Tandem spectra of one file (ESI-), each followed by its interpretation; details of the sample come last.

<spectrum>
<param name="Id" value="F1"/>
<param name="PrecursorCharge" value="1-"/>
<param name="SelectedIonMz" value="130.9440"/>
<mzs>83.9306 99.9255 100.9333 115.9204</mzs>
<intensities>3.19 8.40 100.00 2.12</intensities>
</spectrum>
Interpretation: Likely inorganic or metal-containing ion. (p = 0.80). Retention 648 s. Energy setting: 35.

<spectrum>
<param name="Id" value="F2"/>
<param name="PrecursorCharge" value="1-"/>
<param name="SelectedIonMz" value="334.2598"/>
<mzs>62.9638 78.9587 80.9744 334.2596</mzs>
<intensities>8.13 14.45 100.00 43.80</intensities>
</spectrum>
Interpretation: C18H38O3P-; most likely C18H39O3P as [M-H]-. No structure assigned. What was isolated is the M+1 isotope of that ion. (p = 0.88). Retention 645 s. Energy setting: 35.

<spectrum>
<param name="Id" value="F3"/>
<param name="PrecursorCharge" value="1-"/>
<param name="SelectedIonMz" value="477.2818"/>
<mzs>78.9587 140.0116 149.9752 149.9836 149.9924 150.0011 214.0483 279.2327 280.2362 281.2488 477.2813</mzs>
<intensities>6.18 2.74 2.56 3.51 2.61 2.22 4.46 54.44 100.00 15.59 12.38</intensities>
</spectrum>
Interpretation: Composition C23H43NO7P-; not identified further. What was isolated is the M+1 isotope of that ion. Retention 647 s. Energy setting: 35.

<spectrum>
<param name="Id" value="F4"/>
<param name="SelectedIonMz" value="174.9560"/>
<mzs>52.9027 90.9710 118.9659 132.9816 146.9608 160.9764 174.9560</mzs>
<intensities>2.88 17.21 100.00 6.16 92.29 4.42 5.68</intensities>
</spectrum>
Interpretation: Reads as calcium adduct ion (CaC3H3O6-). (p = 0.89). Retention 647 s. Energy setting: 35.

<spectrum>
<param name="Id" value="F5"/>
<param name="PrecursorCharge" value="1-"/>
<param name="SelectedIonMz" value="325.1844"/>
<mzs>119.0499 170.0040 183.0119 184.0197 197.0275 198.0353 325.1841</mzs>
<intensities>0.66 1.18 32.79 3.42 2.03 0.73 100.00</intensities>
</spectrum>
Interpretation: Tentatively 4-dodecan-6-ylbenzenesulfonic acid, CCCCCCC(CCCCC)c1ccc(S(=O)(=O)O)cc1 or a related isomer (C18H30O3S, [M-H]-). Class: Benzene and substituted derivatives. (p = 0.52). Retention 646 s. Energy setting: 35.
Chance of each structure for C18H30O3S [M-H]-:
  30% 4-dodecan-3-ylbenzenesulfonic acid, CCCCCCCCCC(CC)c1ccc(S(=O)(=O)O)cc1
  9% 4-dodecan-2-ylbenzenesulfonic acid, CCCCCCCCCCC(C)c1ccc(S(=O)(=O)O)cc1
  3% 4-dodecan-6-ylbenzenesulfonic acid, CCCCCCC(CCCCC)c1ccc(S(=O)(=O)O)cc1
  3% 4-(4,6,8-trimethylnonan-3-yl)benzenesulfonic acid, CCC(c1ccc(S(=O)(=O)O)cc1)C(C)CC(C)CC(C)C
  55% none of these
Peaks:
  325.1841 C18H29O3S- precursor
  197.0275 C9H9O3S- (loss of C9H20)
  184.0197 C8H8O3S-•
  183.0119 C8H7O3S- (loss of C10H22)

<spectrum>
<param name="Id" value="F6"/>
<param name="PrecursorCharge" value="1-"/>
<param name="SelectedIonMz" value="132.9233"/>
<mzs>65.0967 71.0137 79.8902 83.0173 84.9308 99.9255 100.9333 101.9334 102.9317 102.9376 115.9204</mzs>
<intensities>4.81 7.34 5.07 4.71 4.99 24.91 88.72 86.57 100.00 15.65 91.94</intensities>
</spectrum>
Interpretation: Likely inorganic or metal-containing ion. (p = 0.80). Retention 643 s. Energy setting: 35.

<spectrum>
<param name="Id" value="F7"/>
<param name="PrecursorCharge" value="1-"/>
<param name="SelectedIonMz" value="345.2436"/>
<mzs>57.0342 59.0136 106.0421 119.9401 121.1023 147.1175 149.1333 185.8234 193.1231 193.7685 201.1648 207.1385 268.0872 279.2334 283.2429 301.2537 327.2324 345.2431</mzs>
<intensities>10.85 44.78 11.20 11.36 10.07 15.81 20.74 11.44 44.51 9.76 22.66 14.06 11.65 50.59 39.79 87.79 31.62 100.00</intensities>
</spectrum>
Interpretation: Tentatively the lipid FA 22:5;O (C22H34O3, [M-H]-). (p = 0.58). Retention 645 s. Energy setting: 35.
Peaks:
  345.2431 C22H33O3- precursor
  327.2324 C22H31O2- (loss of H2O)
  301.2537 C21H33O- (loss of CO2)
  283.2429 C21H31- (loss of CH2O3)
  207.1385 C13H19O2- (loss of C9H14O)
  201.1648 C15H21- (loss of C7H12O3)
  193.1231 C12H17O2- (loss of C10H16O)
  149.1333 C11H17- (loss of C11H16O3)
  147.1175 C11H15- (loss of C11H18O3)
  121.1023 C9H13-
  106.0421 C7H6O-•
  59.0136 C2H3O2-
  57.0342 C3H5O-

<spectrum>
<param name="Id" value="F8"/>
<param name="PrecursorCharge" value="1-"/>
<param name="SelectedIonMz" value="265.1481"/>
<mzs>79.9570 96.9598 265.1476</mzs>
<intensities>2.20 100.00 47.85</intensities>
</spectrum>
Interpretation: [M-H]- of C12H26O4S; probably Dodecyl sulfate, CCCCCCCCCCCCOS(=O)(=O)O or a near isomer. Class: Organic sulfuric acids and derivatives. (p = 0.71). Retention 644 s. Energy setting: 35.
Chance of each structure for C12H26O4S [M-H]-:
  71% Dodecyl sulfate, CCCCCCCCCCCCOS(=O)(=O)O
  29% none of these
Peaks:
  265.1476 C12H25O4S- precursor
  96.9598 HO4S- (loss of C12H24)

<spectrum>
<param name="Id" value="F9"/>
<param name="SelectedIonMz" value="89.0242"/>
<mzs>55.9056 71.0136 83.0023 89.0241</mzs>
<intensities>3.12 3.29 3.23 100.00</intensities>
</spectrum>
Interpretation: Best ion formula, uncertain: C3H5O3-. Possibly formed in the source. Retention 648 s. Energy setting: 35.

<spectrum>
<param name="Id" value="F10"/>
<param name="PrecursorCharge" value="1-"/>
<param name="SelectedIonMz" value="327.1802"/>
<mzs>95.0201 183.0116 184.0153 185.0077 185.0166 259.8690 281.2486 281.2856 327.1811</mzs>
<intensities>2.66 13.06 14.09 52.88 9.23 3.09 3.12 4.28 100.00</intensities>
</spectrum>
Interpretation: Best ion formula, uncertain: C18H29O3S-. What was isolated is the M+2 isotope of that ion. Retention 647 s. Energy setting: 35.

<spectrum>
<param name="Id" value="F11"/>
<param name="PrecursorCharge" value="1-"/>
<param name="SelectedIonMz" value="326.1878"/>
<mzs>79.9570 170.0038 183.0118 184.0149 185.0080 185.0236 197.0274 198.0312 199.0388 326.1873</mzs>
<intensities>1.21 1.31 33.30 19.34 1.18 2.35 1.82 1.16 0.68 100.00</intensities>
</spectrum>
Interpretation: C18H29O3S-; most likely C18H30O3S as [M-H]-. No structure assigned. Class: Benzene and substituted derivatives. What was isolated is the M+1 isotope of that ion. (p = 0.93). Retention 646 s. Energy setting: 35.

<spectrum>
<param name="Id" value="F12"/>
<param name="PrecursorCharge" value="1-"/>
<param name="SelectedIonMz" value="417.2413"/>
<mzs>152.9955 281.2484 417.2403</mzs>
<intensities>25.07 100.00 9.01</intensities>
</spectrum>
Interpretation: Tentatively CPA(18:1(9Z)/0:0), CCCCCCCCC=CCCCCCCCC(=O)OCC1COP(=O)(O)O1 or a related isomer (C21H39O6P, [M-H]-). Class: Glycerophospholipids. (p = 0.66). Retention 648 s. Energy setting: 35.
Chance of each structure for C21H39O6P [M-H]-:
  66% CPA(18:1(9Z)/0:0), CCCCCCCCC=CCCCCCCCC(=O)OCC1COP(=O)(O)O1
  34% none of these
Peaks:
  417.2403 C21H38O6P- precursor
  281.2484 C18H33O2- (loss of C3H5O4P)
  152.9955 C3H6O5P-

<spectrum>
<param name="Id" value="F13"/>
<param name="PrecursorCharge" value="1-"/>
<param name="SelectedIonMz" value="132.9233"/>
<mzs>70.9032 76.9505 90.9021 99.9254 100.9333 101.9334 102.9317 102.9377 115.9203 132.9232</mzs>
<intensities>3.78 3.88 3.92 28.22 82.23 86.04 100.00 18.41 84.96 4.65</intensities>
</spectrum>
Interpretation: Likely inorganic or metal-containing ion. (p = 0.80). Retention 649 s. Energy setting: 35.

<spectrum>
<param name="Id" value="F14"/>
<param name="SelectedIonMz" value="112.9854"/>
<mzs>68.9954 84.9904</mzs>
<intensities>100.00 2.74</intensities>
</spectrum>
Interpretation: [M-H]- of C2HF3O2, probably Trifluoroacetic acid, O=C(O)C(F)(F)F. Class: Carboxylic acids and derivatives. (p = 0.77). Retention 646 s. Energy setting: 35.
Chance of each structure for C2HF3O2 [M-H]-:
  77% Trifluoroacetic acid, O=C(O)C(F)(F)F
  23% none of these
Peaks:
  68.9954 CF3- (loss of CO2)

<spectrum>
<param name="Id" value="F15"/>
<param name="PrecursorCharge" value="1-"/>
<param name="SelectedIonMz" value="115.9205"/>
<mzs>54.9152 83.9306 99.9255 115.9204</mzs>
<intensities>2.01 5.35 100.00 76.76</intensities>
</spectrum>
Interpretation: Likely inorganic or metal-containing ion. This scan alone may not settle the call. (p = 0.78). Retention 648 s. Energy setting: 35.

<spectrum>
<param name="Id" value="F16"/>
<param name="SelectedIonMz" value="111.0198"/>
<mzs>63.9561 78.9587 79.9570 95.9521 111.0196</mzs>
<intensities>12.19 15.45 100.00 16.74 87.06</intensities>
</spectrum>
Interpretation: Likely inorganic or metal-containing ion. (p = 0.80). Retention 644 s. Energy setting: 35.

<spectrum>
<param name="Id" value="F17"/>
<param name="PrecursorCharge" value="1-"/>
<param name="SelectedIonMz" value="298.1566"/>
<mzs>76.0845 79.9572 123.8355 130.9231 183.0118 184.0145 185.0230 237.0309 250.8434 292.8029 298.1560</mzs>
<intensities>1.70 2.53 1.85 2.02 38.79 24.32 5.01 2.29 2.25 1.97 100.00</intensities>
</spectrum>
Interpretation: C16H25O3S-; most likely C16H26O3S as [M-H]-. No structure assigned. Class: Benzene and substituted derivatives. What was isolated is the M+1 isotope of that ion. (p = 0.93). Retention 643 s. Energy setting: 35.

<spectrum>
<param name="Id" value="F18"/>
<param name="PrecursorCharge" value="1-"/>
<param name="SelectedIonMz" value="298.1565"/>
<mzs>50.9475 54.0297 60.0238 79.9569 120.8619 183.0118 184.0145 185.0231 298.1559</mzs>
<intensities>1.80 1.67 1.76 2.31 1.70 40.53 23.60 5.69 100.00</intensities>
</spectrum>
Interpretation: C16H25O3S-; most likely C16H26O3S as [M-H]-. No structure assigned. Class: Benzene and substituted derivatives. What was isolated is the M+1 isotope of that ion. (p = 0.93). Retention 649 s. Energy setting: 35.

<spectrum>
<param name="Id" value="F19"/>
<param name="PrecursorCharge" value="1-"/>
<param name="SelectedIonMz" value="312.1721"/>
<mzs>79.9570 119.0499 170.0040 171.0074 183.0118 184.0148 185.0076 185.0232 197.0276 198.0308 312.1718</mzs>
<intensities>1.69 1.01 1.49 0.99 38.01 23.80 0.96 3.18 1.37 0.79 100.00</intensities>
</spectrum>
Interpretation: C17H27O3S-; most likely C17H28O3S as [M-H]-. No structure assigned. Class: Benzene and substituted derivatives. What was isolated is the M+1 isotope of that ion. (p = 0.93). Retention 650 s. Energy setting: 35.

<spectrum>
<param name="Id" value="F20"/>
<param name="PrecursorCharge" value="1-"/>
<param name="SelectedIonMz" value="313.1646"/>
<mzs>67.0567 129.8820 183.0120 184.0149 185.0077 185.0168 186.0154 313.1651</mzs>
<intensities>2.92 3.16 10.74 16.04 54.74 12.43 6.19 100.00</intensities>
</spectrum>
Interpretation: Best ion formula, uncertain: C17H27O3S-. What was isolated is the M+2 isotope of that ion. Retention 645 s. Energy setting: 35.

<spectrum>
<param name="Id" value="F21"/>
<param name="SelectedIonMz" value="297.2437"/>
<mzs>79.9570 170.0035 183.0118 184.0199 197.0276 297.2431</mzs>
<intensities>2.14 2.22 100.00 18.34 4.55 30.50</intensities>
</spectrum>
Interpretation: C18H33O3-; most likely C18H34O3 as [M-H]-. No structure assigned. The spectrum may be mixed. Retention 650 s. Energy setting: 35.

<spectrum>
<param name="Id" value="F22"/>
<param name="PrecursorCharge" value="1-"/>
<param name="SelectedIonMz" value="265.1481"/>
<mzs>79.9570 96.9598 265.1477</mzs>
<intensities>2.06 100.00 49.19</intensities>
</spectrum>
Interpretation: [M-H]- of C12H26O4S; probably Dodecyl sulfate, CCCCCCCCCCCCOS(=O)(=O)O or a near isomer. Class: Organic sulfuric acids and derivatives. (p = 0.71). Retention 650 s. Energy setting: 35.
Chance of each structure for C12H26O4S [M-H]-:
  71% Dodecyl sulfate, CCCCCCCCCCCCOS(=O)(=O)O
  29% none of these
Peaks:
  265.1477 C12H25O4S- precursor
  96.9598 HO4S- (loss of C12H24)

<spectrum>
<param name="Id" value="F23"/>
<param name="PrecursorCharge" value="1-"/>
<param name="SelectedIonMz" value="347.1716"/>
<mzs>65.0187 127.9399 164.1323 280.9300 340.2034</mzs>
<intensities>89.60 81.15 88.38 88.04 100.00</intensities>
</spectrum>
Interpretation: Best ion formula, uncertain: C16H27O8-. This scan alone may not settle the call. Much of the strong signal is not assigned to this ion. Retention 645 s. Energy setting: 35.

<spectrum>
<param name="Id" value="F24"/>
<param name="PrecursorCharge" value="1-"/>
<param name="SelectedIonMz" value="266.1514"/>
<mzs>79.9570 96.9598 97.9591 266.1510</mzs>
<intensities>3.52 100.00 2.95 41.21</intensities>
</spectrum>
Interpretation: Tentatively Dodecyl sulfate, CCCCCCCCCCCCOS(=O)(=O)O or a related isomer (C12H26O4S, [M-H]-). Class: Organic sulfuric acids and derivatives. What was isolated is the M+1 isotope of that ion. (p = 0.66). Retention 645 s. Energy setting: 35.

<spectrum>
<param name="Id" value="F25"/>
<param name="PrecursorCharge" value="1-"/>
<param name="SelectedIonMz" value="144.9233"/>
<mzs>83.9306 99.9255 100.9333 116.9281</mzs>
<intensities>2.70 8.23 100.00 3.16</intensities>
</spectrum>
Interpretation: Likely inorganic or metal-containing ion. (p = 0.80). Retention 647 s. Energy setting: 35.

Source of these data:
Organism or sample type: Homo sapiens
Acquired on: Thermo Fusion Tribrid Orbitrap
Study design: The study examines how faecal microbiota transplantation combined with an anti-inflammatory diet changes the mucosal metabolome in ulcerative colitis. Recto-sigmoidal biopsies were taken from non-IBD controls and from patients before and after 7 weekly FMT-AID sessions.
Treatment: after FMT-AID
Material: colon biopsy
Clinical group: ulcerative colitis
Sample metadata: factor: Post-FMT; sample source: Biopsy
Study: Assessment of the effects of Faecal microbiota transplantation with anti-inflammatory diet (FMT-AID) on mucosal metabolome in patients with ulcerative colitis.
